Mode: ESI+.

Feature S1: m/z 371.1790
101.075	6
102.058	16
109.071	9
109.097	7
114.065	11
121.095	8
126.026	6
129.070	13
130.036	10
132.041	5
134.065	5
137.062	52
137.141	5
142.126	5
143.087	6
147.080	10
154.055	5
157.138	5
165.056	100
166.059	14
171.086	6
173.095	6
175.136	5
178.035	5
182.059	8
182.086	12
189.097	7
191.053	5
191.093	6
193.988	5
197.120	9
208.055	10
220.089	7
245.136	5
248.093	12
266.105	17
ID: Fragments with one fitting formula: 143.087 C11H11+, 114.065 C4H8N3O+. No formula scored well. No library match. Retention 200 s.

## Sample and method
Source given for the study: animalia
Acquired on: maXis
Preparation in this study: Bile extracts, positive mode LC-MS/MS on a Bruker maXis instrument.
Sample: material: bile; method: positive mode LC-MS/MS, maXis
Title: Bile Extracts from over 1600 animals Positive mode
Tags: Bile Acids, Animals, Bile Salts
